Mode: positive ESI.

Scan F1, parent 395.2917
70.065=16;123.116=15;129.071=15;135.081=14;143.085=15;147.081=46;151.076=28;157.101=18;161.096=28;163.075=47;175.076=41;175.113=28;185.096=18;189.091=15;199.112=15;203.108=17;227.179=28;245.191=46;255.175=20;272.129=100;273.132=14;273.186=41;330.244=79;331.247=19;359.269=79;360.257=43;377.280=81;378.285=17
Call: Ion C22H39N2O4+, likely [M+H]+ of C22H38N2O4; structure open. A better scan would help confirm this. Retention time: 4.8 min.
Peaks: 377.280: C22H37N2O3+ (loss of H2O); 359.269: C22H35N2O2+ (loss of 2 H2O); 330.244: C21H32NO2+ (loss of CH7NO2); 245.191: C17H25O+; 203.108: C13H15O2+; 199.112: C14H15O+; 189.091: C12H13O2+; 185.096: C13H13O+; 175.113: C12H15O+; 175.076: C11H11O2+; 163.075: C10H11O2+; 161.096: C11H13O+; 157.101: C12H13+; 151.076: C9H11O2+; 147.081: C10H11O+; 143.085: C11H11+; 135.081: C9H11O+; 129.071: C10H9+; 123.116: C9H15+; 70.065: C4H8N+

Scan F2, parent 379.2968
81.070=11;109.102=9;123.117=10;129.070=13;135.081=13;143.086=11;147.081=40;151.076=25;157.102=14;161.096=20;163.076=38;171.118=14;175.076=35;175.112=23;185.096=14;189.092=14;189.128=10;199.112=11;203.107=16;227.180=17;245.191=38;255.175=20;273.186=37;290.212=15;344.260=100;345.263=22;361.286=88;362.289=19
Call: Ion C22H39N2O3+, likely [M+H]+ of C22H38N2O3; structure open. Retention time: 5.0 min.
Peaks: 361.286: C22H37N2O2+ (loss of H2O); 344.260: C22H34NO2+ (loss of H2O + NH3); 290.212: C18H28NO2+ (loss of C4H11NO); 245.191: C17H25O+; 203.107: C13H15O2+; 199.112: C14H15O+; 189.128: C13H17O+; 189.092: C12H13O2+; 185.096: C13H13O+; 175.112: C12H15O+; 175.076: C11H11O2+; 171.118: C13H15+; 163.076: C10H11O2+; 161.096: C11H13O+; 157.102: C12H13+; 151.076: C9H11O2+; 147.081: C10H11O+; 143.086: C11H11+; 135.081: C9H11O+; 129.070: C10H9+; 123.117: C9H15+; 109.102: C8H13+; 81.070: C6H9+

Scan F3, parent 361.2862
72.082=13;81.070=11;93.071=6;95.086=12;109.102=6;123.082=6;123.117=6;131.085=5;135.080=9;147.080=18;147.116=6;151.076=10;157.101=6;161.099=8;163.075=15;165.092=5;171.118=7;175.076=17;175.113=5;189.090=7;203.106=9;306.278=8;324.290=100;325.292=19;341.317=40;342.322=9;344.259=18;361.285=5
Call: Composition C22H37N2O2+; not identified further. A better scan would help confirm this. Some main peaks are unassigned, so the spectrum may be mixed. Retention time: 5.0 min.

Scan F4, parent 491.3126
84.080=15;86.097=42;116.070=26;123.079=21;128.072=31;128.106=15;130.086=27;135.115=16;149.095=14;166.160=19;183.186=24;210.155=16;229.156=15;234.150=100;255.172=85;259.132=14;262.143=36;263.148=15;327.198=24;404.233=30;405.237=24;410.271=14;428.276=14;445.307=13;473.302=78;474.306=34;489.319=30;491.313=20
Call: Best ion formula, uncertain: C27H43N2O6+. A better scan would help confirm this. Retention time: 5.0 min.
Peaks: 491.313: precursor; 473.302: C27H41N2O5+ (loss of H2O); 445.307: C26H41N2O4+ (loss of CH2O2); 410.271: C26H36NO3+ (loss of CH7NO3); 405.237: C22H33N2O5+ (loss of C5H10O); 262.143: C15H20NO3+; 259.132: C16H19O3+; 234.150: C14H20NO2+; 229.156: C11H21N2O3+; 183.186: C11H23N2+; 166.160: C11H20N+; 149.095: C10H13O+; 130.086: C6H12NO2+; 128.106: C7H14NO+; 128.072: C6H10NO2+; 116.070: C5H10NO2+; 86.097: C5H12N+; 84.080: C5H10N+

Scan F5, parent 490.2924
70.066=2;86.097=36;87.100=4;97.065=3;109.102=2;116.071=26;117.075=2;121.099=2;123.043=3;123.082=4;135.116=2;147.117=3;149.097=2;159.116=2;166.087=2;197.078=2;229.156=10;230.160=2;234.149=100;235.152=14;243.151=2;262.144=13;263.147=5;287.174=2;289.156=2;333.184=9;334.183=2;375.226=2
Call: Low-mass fragments fit 116.071 C5H10NO2+, 86.097 C5H12N+. Tentative formulas, best first: C26H40N3O6+, score 0.13. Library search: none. Retention time: 5.1 min.

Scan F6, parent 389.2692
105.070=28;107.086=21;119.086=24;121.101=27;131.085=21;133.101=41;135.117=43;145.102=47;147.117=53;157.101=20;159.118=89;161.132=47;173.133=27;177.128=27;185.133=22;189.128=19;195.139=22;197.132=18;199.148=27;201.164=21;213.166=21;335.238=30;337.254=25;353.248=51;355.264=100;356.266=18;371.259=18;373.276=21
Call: Composition C24H37O4+; not identified further. Class: Steroids and steroid derivatives. Retention time: 5.1 min.
Peaks: 371.259: C24H35O3+ (loss of H2O); 353.248: C24H33O2+ (loss of 2 H2O); 335.238: C24H31O+ (loss of 3 H2O); 201.164: C15H21+; 199.148: C15H19+; 197.132: C15H17+; 195.139: C12H19O2+; 189.128: C13H17O+; 185.133: C14H17+; 177.128: C12H17O+; 173.133: C13H17+; 161.132: C12H17+; 159.118: C12H15+; 157.101: C12H13+; 147.117: C11H15+; 145.102: C11H13+; 135.117: C10H15+; 133.101: C10H13+; 131.085: C10H11+; 121.101: C9H13+; 119.086: C9H11+; 107.086: C8H11+; 105.070: C8H9+

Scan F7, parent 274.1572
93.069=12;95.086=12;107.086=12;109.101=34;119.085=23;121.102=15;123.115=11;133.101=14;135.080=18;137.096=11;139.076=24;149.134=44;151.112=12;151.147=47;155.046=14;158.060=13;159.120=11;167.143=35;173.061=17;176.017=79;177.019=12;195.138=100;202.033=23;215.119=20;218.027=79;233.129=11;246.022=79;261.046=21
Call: Low-mass fragments fit 149.134 C11H17+, 133.101 C10H13+, 121.102 C9H13+, 119.085 C9H11+, 109.101 C8H13+, 107.086 C8H11+, 95.086 C7H11+. Formula: undetermined. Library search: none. Retention time: 5.1 min.

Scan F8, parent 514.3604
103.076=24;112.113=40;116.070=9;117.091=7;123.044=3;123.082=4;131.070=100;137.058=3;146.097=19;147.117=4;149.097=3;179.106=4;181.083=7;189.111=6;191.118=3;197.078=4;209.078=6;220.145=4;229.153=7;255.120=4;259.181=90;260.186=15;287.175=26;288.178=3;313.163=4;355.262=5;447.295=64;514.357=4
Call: Best ion formula, uncertain: C24H52NO10+. A better scan would help confirm this. Retention time: 5.1 min.
Peaks: 514.357: precursor; 447.295: C23H43O8+ (loss of CH9NO2); 189.111: C9H17O4+; 131.070: C6H11O3+; 117.091: C6H13O2+; 103.076: C5H11O2+

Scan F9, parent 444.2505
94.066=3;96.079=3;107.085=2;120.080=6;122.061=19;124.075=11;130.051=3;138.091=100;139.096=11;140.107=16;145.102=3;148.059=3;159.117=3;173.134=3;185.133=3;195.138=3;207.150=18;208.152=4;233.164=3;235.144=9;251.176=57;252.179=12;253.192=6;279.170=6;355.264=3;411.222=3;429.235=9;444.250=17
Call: Low-mass fragments fit 122.061 C7H8NO+, 120.080 C8H10N+. Tentative formulas, best first: C24H34N3O5+, score 0.13. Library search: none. Retention time: 5.1 min.

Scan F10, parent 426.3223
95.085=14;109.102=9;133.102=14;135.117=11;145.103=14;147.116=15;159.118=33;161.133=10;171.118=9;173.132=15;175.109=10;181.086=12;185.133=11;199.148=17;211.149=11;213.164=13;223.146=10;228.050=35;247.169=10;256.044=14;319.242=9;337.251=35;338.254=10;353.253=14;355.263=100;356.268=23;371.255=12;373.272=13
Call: Tentatively Muricholic acid, CC(CCC(=O)O)C1CCC2C3C(O)C(O)C4CC(O)CCC4(C)C3CCC12C (C24H40O5, [M+NH4]+). Class: Steroids and steroid derivatives. Retention time: 5.1 min.
Peaks: 373.272: C24H37O3+ (loss of 2 H2O + NH3); 355.263: C24H35O2+ (loss of H9NO3); 337.251: C24H33O+ (loss of H11NO4); 213.164: C16H21+; 211.149: C16H19+; 199.148: C15H19+; 185.133: C14H17+; 181.086: C10H13O3+; 173.132: C13H17+; 171.118: C13H15+; 161.133: C12H17+; 159.118: C12H15+; 135.117: C10H15+; 133.102: C10H13+; 109.102: C8H13+; 95.085: C7H11+
Ranked candidates for C24H40O5 [M+NH4]+: Muricholic acid, CC(CCC(=O)O)C1CCC2C3C(O)C(O)C4CC(O)CCC4(C)C3CCC12C 69%; CC(CCC(=O)O)C1CCC2C3C(O)CC4CC(O)CCC4(C)C3C(O)CC12C 5%; other 26%

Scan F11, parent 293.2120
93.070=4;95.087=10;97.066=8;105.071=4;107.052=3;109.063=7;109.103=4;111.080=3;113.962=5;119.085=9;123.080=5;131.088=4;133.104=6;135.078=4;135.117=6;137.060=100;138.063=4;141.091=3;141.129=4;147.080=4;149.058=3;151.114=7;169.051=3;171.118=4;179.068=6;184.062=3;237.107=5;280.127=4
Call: Ion C18H29O3+, likely [M+H]+ of C18H28O3; structure open. Retention time: 5.2 min.
Peaks: 147.080: C10H11O+; 137.060: C8H9O2+; 135.117: C10H15+; 123.080: C8H11O+; 119.085: C9H11+; 97.066: C6H9O+; 95.087: C7H11+; 93.070: C7H9+

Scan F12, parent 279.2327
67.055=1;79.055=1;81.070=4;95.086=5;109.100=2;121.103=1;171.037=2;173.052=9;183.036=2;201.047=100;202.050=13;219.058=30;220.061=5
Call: Composition C18H31O2+; not identified further. A better scan would help confirm this. Some main peaks are unassigned, so the spectrum may be mixed. Retention time: 5.2 min.

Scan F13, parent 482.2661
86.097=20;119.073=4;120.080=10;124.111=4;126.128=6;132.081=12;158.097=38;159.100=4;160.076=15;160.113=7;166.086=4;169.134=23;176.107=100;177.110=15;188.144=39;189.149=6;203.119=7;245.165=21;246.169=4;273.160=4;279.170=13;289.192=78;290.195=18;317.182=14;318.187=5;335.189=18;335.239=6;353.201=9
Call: Low-mass fragments fit 160.113 C11H14N+, 158.097 C11H12N+, 132.081 C9H10N+, 126.128 C8H16N+, 120.080 C8H10N+, 86.097 C5H12N+. Tentative formulas, best first: C27H36N3O5+, score 0.12. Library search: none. Retention time: 5.2 min.

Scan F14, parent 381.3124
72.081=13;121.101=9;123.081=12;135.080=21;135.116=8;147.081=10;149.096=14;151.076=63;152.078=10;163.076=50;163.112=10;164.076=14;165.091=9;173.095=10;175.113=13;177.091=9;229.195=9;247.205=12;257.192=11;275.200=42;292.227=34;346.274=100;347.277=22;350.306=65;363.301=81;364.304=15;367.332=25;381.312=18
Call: Best ion formula, uncertain: C22H41N2O3+. Retention time: 5.3 min.
Peaks: 381.312: precursor; 363.301: C22H39N2O2+ (loss of H2O); 346.274: C22H36NO2+ (loss of H2O + NH3); 292.227: C18H30NO2+ (loss of C4H11NO); 247.205: C17H27O+; 177.091: C11H13O2+; 165.091: C10H13O2+; 163.112: C11H15O+; 163.076: C10H11O2+; 151.076: C9H11O2+; 149.096: C10H13O+; 147.081: C10H11O+; 135.080: C9H11O+; 123.081: C8H11O+; 121.101: C9H13+; 72.081: C4H10N+

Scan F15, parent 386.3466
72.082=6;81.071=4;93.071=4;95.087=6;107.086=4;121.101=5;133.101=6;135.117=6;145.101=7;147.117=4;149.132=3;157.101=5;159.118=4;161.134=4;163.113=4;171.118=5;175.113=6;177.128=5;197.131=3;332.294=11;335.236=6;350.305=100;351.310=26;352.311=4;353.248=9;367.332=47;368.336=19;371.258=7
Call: Low-mass fragments fit 171.118 C13H15+, 157.101 C12H13+, 145.101 C11H13+, 135.117 C10H15+, 133.101 C10H13+, 121.101 C9H13+, 72.082 C4H10N+. Formula: undetermined. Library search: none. Retention time: 5.3 min.

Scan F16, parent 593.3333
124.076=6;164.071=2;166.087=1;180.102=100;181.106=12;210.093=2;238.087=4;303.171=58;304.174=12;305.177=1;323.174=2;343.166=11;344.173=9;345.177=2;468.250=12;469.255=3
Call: Tentatively Urobilinogen, CCC1=C(C)C(Cc2[nH]c(Cc3[nH]c(CC4NC(=O)C(C)=C4CC)c(C)c3CCC(=O)O)c(CCC(=O)O)c2C)NC1=O (C33H44N4O6, [M+H]+). Class: Tetrapyrroles and derivatives. Retention time: 5.4 min.
Peaks: 468.250: C26H34N3O5+; 343.166: C19H23N2O4+; 303.171: C17H23N2O3+; 180.102: C10H14NO2+; 124.076: C7H10NO+
Ranked candidates for C33H44N4O6 [M+H]+: Urobilinogen, CCC1=C(C)C(Cc2[nH]c(Cc3[nH]c(CC4NC(=O)C(C)=C4CC)c(C)c3CCC(=O)O)c(CCC(=O)O)c2C)NC1=O 65%; CCC1=C(C)C(Cc2[nH]c(Cc3[nH]c(CC4NC(=O)C(CC)=C4C)c(C)c3CCC(=O)O)c(CCC(=O)O)c2C)NC1=O 6%; other 29%

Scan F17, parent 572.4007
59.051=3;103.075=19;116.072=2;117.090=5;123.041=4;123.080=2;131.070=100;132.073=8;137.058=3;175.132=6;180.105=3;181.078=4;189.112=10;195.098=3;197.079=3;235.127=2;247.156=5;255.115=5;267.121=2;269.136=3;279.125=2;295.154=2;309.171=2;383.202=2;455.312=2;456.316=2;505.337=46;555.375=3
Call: Ion C27H58NO11+, likely [M+NH4]+ of C27H54O11; structure open. Retention time: 5.4 min.
Peaks: 505.337: C26H49O9+ (loss of CH9NO2); 247.156: C12H23O5+; 189.112: C9H17O4+; 175.132: C9H19O3+; 131.070: C6H11O3+; 117.090: C6H13O2+; 103.075: C5H11O2+
Ranked candidates for C27H54O11 [M+NH4]+: CC(O)COC(C)COC(C)COC(C)COC(C)COC(C)COC(C)COC(C)COC(C)C(=O)O (in silico) 16%; CC(O)COC(C)COC(C)COC(C)C(=O)OC(C)COC(C)COC(C)COC(C)COC(C)CO 15%; CC(O)COC(C)COC(C)COC(C)COC(C)COC(C)COC(C)COC(C)COCCC(=O)O 4%; other 65%

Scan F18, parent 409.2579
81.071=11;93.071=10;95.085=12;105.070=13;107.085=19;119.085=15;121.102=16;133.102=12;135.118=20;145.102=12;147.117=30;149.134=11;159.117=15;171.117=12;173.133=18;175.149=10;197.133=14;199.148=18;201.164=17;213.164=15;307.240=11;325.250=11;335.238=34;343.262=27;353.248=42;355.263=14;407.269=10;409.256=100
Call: Best ion formula, uncertain: C23H37O6+. A better scan would help confirm this. Retention time: 5.4 min.
Peaks: 409.256: precursor; 213.164: C16H21+; 201.164: C15H21+; 199.148: C15H19+; 197.133: C15H17+; 175.149: C13H19+; 173.133: C13H17+; 171.117: C13H15+; 159.117: C12H15+; 149.134: C11H17+; 147.117: C11H15+; 135.118: C10H15+; 133.102: C10H13+; 121.102: C9H13+; 119.085: C9H11+; 107.085: C8H11+; 105.070: C8H9+; 95.085: C7H11+

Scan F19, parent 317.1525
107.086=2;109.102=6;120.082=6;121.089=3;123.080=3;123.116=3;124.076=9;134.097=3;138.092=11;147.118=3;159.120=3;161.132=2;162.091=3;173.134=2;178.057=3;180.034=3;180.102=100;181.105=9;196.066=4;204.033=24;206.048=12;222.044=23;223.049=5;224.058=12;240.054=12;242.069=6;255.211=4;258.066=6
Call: Low-mass fragments fit 138.092 C8H12NO+, 124.076 C7H10NO+, 109.102 C8H13+. Tentative formulas, best first: C14H25N2O4S+, score 0.09. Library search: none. Retention time: 5.5 min.

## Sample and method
Species: Mus musculus
Mass spectrometer: maXis
Preparation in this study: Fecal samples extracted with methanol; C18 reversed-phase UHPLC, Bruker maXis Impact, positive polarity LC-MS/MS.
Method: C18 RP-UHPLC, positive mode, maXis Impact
Extract: methanol
Material: feces
Title: SEED Mouse Fecal
Tags: mouse, fecal, SEED
